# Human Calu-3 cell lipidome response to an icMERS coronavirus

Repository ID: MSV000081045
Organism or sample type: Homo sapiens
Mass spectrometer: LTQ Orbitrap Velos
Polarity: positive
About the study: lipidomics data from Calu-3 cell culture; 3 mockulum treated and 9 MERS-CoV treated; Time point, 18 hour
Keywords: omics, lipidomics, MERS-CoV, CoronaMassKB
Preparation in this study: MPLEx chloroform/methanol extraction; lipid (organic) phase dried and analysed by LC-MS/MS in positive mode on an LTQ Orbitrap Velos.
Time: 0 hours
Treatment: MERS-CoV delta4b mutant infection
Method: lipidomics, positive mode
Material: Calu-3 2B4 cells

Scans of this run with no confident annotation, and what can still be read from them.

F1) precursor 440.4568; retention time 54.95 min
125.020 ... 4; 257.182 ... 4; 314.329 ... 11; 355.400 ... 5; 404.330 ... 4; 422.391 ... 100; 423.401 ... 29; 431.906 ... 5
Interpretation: Best ion formula, uncertain: C27H58N3O+. This scan alone may not settle the call. Much of the strong signal is not assigned to this ion.

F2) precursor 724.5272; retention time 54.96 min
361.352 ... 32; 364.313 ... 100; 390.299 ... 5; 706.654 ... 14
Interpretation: Composition C41H75NO7P+; not identified further. Class: Glycerophospholipids. This scan alone may not settle the call. Confidence 0.98.
Assigned peaks: 390.299 = C24H40NO3+

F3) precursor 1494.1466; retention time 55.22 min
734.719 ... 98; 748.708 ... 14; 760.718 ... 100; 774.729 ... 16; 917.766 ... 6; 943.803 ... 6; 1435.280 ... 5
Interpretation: Best ion formula, uncertain: C80H164N2NaO16P2+. This ion alone may not settle the call. Much of the strong signal is not assigned to this ion.

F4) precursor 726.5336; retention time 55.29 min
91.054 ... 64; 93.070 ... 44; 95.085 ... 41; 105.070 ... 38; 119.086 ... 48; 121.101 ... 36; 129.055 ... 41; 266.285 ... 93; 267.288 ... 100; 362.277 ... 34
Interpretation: Best ion formula, uncertain: C41H75NO7P+. The selected precursor is its M+2 isotope peak. Confidence 0.76.

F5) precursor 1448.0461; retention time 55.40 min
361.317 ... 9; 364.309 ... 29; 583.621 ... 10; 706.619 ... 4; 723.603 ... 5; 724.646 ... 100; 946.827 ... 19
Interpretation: Best ion formula, uncertain: C82H149N2O14P2+. This ion alone may not settle the call. Much of the strong signal is not assigned to this ion.

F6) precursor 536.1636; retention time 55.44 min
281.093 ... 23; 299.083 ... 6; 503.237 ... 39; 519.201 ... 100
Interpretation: Likely siloxane background ion. This scan alone may not settle the call. Confidence 0.93.

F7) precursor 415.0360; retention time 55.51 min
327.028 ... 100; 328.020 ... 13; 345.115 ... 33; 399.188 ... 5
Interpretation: Likely inorganic or metal-containing ion. This scan alone may not settle the call. Confidence 0.78.

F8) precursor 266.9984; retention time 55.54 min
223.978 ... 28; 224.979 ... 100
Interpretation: Likely inorganic or metal-containing ion. This scan alone may not settle the call. Confidence 0.78.
